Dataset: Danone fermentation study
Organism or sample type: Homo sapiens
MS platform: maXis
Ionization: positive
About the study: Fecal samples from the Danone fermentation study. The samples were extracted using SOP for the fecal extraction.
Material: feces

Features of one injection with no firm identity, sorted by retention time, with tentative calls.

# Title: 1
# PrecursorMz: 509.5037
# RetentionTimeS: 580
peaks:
m/z 90.974 (I=38)
m/z 158.123 (I=36)
m/z 168.164 (I=40)
m/z 191.902 (I=29)
m/z 226.220 (I=82)
m/z 253.260 (I=43)
m/z 254.249 (I=753) C16H32NO+
m/z 255.077 (I=49)
m/z 255.253 (I=69)
m/z 271.273 (I=107) C16H35N2O+
m/z 281.294 (I=162) C18H37N2+
m/z 282.280 (I=640) C18H36NO+
m/z 283.284 (I=187)
m/z 299.308 (I=191)
m/z 310.318 (I=51)
m/z 407.136 (I=30)
m/z 507.326 (I=57)
m/z 509.505 (I=999) C32H65N2O2+ (precursor)
[M+H]+ of C32H64N2O2; a weak lead is N-[2-(tetradecanoylamino)ethyl]hexadecanamide, CCCCCCCCCCCCCCCC(=O)NCCNC(=O)CCCCCCCCCCCCC or something close to it. A better scan would help confirm this.
Candidates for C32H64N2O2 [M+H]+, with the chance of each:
- 0.61 N-[2-(tetradecanoylamino)ethyl]hexadecanamide, CCCCCCCCCCCCCCCC(=O)NCCNC(=O)CCCCCCCCCCCCC
- 0.39 none of these

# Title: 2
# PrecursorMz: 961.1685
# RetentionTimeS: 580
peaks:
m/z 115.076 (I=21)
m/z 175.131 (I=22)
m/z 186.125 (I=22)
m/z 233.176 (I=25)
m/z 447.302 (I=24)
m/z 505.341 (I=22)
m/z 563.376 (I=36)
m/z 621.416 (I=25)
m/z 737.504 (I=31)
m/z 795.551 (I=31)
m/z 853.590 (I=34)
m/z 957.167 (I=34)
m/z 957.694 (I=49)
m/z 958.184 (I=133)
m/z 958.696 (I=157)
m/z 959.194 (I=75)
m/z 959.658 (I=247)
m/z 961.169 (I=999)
Small ions: 115.076 C6H11O2+.

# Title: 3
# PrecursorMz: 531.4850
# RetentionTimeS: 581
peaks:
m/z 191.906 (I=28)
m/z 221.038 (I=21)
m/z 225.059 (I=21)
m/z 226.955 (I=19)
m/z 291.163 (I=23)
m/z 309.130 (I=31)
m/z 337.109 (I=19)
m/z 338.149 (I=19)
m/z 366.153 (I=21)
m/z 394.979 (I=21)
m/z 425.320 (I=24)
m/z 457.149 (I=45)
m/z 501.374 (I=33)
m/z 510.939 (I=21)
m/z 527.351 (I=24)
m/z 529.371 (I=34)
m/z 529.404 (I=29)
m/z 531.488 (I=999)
Best ion formula, uncertain: C32H64N2NaO2+. Another ion of the same compound would help confirm this.

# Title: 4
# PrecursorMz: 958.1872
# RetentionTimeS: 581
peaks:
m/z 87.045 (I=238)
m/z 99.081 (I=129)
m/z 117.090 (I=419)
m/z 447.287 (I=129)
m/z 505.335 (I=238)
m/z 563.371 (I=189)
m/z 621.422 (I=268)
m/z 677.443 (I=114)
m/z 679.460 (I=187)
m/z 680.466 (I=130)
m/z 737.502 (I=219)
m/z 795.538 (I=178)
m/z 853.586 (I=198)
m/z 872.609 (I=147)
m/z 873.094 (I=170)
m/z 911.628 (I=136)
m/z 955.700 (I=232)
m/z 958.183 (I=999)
Small ions: 99.081 C6H11O+, 87.045 C4H7O2+.

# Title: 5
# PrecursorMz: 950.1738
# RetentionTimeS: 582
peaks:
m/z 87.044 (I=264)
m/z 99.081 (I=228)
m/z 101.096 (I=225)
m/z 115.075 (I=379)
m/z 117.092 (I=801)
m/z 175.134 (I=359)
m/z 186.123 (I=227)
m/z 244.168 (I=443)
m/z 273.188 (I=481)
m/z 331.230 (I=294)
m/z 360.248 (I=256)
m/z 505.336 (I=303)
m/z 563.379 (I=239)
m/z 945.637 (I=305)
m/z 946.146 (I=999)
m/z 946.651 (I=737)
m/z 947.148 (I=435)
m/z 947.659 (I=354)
Small ions: 117.092 C6H13O2+, 101.096 C6H13O+, 87.044 C4H7O2+.

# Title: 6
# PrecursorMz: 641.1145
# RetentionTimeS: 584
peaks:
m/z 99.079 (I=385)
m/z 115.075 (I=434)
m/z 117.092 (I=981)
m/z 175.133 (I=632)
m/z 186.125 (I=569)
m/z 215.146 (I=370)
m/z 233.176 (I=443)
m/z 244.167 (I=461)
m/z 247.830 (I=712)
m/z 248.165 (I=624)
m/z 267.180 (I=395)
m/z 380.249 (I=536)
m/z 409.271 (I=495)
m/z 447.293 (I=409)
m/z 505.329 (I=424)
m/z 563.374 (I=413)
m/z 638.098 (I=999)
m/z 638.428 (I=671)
Best ion formula, uncertain: C30H25O16+. A better scan would help confirm this. Some main peaks are unassigned, so the spectrum may be mixed.

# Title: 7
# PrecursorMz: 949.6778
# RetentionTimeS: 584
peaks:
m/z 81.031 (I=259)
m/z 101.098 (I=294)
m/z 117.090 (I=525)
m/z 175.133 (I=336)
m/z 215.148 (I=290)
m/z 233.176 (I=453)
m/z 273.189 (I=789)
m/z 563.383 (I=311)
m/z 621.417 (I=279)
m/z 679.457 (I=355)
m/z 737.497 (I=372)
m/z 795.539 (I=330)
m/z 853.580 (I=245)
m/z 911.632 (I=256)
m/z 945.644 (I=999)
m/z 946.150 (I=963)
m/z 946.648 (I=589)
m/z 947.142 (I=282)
Unassigned.

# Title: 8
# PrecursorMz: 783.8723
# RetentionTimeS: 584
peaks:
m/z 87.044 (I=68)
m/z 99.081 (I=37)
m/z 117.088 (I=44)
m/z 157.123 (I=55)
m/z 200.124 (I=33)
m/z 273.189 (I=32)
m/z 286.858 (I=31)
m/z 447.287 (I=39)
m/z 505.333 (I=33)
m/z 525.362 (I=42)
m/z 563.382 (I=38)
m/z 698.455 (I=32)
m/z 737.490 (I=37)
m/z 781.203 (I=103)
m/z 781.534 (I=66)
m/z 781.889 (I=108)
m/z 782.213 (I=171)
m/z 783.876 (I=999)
Small ions: 99.081 C6H11O+, 87.044 C4H7O2+.

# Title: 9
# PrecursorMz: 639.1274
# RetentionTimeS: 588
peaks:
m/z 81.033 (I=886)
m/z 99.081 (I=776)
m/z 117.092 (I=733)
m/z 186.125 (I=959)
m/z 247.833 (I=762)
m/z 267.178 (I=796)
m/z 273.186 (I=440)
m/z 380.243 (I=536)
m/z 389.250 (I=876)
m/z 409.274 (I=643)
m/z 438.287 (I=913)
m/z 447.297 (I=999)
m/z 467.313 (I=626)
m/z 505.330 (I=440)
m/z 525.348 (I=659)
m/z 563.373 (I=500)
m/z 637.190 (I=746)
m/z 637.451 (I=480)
Unassigned.

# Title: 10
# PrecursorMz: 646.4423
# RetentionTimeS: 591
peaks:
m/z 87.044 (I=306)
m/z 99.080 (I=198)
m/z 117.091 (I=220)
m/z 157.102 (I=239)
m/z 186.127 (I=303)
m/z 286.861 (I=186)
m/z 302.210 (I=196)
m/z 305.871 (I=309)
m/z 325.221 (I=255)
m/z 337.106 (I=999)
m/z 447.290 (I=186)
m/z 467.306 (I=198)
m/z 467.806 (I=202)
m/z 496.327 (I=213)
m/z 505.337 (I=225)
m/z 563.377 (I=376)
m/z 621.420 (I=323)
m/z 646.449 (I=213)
Small ions: 117.091 C6H13O2+, 87.044 C4H7O2+.

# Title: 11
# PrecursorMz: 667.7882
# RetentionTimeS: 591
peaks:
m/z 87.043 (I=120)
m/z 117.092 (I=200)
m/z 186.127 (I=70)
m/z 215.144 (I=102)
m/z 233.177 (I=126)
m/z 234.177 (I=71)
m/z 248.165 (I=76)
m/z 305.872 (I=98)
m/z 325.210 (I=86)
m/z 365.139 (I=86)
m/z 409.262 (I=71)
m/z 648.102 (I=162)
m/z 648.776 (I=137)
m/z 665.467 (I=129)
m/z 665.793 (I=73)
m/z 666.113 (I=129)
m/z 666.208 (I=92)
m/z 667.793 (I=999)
Likely inorganic or metal-containing ion. A better scan would help confirm this.

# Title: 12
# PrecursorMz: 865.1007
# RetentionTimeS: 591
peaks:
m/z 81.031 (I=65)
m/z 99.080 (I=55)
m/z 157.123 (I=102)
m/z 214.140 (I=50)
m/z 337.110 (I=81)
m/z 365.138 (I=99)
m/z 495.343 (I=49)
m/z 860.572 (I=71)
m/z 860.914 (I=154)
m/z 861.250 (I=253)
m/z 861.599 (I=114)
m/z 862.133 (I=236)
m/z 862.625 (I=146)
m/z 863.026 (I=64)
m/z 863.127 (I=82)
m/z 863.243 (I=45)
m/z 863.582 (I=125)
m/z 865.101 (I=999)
Small ions: 157.123 C9H17O2+, 99.080 C6H11O+.

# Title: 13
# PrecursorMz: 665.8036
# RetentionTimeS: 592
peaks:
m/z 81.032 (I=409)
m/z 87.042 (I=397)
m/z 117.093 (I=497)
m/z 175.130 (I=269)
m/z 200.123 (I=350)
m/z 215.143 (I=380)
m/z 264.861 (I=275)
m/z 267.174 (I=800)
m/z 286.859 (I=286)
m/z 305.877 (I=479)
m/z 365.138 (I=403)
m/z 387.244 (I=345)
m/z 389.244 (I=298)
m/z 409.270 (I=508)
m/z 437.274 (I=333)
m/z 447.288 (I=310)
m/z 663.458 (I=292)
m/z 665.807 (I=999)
Likely inorganic or metal-containing ion. A better scan would help confirm this.

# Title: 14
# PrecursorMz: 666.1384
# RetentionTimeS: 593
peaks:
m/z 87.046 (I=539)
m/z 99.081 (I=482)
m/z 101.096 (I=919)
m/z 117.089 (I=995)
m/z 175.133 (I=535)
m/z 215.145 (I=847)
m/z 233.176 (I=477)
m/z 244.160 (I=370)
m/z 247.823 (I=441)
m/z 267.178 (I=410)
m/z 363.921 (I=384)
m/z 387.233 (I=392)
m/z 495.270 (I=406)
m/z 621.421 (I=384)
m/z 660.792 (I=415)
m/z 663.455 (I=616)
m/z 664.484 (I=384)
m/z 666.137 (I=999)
Likely inorganic or metal-containing ion. A better scan would help confirm this.

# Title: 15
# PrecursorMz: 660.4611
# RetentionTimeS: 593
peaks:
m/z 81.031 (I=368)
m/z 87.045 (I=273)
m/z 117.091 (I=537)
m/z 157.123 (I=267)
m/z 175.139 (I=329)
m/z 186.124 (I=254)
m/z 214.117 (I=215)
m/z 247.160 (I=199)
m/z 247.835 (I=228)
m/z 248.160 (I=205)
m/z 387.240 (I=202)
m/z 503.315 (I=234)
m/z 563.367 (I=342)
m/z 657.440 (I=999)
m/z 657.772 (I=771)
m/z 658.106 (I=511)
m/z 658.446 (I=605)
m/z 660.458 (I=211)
Small ions: 157.123 C9H17O2+.

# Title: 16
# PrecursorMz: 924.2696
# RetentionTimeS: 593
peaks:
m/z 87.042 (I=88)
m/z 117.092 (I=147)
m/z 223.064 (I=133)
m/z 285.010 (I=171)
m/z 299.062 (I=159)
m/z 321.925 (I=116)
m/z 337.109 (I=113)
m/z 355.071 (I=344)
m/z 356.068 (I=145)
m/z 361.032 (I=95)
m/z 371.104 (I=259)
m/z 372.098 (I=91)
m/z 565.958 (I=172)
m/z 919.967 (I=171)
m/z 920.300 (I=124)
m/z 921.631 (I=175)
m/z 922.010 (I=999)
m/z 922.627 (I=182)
Likely siloxane background ion. A better scan would help confirm this.

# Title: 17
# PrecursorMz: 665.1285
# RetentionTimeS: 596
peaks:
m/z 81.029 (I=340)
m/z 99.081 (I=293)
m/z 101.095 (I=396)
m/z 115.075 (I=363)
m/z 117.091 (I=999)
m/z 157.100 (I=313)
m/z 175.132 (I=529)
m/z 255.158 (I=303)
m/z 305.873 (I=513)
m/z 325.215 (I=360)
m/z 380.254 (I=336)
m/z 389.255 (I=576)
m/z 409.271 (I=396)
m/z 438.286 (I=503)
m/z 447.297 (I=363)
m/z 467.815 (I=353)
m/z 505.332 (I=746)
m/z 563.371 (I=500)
Small ions: 157.100 C12H13+, 117.091 C6H13O2+, 115.075 C6H11O2+, 99.081 C6H11O+.

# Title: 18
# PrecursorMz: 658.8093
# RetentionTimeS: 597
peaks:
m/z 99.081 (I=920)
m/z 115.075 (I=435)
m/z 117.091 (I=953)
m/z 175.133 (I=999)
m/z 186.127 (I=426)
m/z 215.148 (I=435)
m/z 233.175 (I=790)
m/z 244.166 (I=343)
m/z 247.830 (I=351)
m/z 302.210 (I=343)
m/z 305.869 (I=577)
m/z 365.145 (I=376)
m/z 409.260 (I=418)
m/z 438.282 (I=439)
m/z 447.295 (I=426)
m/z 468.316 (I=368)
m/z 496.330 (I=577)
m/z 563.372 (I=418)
Small ions: 117.091 C6H13O2+, 115.075 C6H11O2+, 99.081 C6H11O+.

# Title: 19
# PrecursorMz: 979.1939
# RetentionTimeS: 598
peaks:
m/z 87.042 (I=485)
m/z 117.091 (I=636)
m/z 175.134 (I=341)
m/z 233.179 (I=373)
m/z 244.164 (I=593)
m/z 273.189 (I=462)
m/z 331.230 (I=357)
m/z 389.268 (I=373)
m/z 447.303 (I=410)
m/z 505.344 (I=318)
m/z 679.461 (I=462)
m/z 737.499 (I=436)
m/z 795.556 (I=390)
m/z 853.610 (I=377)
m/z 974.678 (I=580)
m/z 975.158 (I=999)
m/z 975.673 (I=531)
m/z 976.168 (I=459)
Small ions: 117.091 C6H13O2+.

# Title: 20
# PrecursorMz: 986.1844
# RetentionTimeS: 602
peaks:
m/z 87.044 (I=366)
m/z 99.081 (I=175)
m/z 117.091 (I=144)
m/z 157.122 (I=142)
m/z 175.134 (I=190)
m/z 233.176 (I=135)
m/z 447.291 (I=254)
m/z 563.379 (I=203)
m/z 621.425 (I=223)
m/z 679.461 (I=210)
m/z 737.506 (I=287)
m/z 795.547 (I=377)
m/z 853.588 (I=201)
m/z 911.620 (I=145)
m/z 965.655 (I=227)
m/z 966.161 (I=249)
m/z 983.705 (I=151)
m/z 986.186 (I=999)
Small ions: 99.081 C6H11O+, 87.044 C4H7O2+.

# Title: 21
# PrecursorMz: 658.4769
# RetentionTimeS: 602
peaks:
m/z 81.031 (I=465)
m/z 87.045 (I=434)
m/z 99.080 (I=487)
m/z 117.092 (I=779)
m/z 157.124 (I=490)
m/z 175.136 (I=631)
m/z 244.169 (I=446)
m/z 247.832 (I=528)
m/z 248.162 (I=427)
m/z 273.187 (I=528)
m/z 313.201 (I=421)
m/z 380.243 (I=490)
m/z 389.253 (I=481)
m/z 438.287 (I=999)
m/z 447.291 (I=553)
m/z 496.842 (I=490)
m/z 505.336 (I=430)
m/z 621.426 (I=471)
Small ions: 87.045 C4H7O2+.

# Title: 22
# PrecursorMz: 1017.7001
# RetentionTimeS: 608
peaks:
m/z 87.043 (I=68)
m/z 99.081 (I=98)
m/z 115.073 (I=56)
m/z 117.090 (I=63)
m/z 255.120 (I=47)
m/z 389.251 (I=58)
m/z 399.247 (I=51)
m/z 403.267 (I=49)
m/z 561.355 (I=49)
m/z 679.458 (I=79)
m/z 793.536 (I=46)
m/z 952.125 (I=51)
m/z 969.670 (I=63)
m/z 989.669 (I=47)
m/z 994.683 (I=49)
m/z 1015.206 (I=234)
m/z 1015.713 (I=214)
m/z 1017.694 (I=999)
Neutral losses: C2H4 to 989.669. Small ions: 99.081 C6H11O+, 87.043 C4H7O2+.

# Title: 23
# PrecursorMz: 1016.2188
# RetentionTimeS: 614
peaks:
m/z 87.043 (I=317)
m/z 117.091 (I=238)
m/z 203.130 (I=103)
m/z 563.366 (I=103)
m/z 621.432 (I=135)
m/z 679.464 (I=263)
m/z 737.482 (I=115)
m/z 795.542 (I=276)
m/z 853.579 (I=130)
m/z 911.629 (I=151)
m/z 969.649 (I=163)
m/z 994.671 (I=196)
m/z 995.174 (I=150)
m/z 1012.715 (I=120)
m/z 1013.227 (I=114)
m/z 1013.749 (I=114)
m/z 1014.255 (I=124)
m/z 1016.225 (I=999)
Small ions: 87.043 C4H7O2+.

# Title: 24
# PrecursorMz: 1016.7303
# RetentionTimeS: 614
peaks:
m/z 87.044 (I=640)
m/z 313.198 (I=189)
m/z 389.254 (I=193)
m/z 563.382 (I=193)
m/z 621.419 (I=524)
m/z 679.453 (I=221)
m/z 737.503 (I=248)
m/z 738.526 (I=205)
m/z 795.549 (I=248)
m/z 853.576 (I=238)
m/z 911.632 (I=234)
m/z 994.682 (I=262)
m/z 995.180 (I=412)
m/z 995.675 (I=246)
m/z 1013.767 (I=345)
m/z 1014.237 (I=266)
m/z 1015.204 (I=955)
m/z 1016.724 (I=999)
Small ions: 87.044 C4H7O2+.

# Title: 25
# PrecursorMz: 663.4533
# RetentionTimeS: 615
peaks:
m/z 87.044 (I=187)
m/z 158.961 (I=126)
m/z 200.132 (I=135)
m/z 251.048 (I=101)
m/z 327.080 (I=306)
m/z 383.147 (I=437)
m/z 384.152 (I=180)
m/z 439.203 (I=459) C26H32O4P+
m/z 440.205 (I=261)
m/z 495.267 (I=999) C30H40O4P+ (C12H24 lost)
m/z 496.270 (I=225)
m/z 551.330 (I=552) C34H48O4P+ (C8H16 lost)
m/z 552.345 (I=256)
m/z 553.329 (I=108)
m/z 607.393 (I=402) C38H56O4P+ (C4H8 lost)
m/z 608.393 (I=173)
m/z 661.457 (I=182)
m/z 663.454 (I=960) C42H64O4P+ (precursor)
[M+H]+ of C42H63O4P; a weak lead is Tris(2,4-di-tert-butylphenyl)phosphate, CC(C)(C)c1ccc(OP(=O)(Oc2ccc(C(C)(C)C)cc2C(C)(C)C)Oc2ccc(C(C)(C)C)cc2C(C)(C)C)c(C(C)(C)C)c1 or something close to it. Likely class: Organic phosphoric acids and derivatives.
Candidates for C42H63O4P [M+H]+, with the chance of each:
- 0.36 Tris(2,4-di-tert-butylphenyl)phosphate, CC(C)(C)c1ccc(OP(=O)(Oc2ccc(C(C)(C)C)cc2C(C)(C)C)Oc2ccc(C(C)(C)C)cc2C(C)(C)C)c(C(C)(C)C)c1
- 0.04 tris(2,6-ditert-butylphenyl) phosphate, CC(C)(C)c1cccc(C(C)(C)C)c1OP(=O)(Oc1c(C(C)(C)C)cccc1C(C)(C)C)Oc1c(C(C)(C)C)cccc1C(C)(C)C
- 0.04 tris(2,5-ditert-butylphenyl) phosphate, CC(C)(C)c1ccc(C(C)(C)C)c(OP(=O)(Oc2cc(C(C)(C)C)ccc2C(C)(C)C)Oc2cc(C(C)(C)C)ccc2C(C)(C)C)c1
- 0.56 none of these
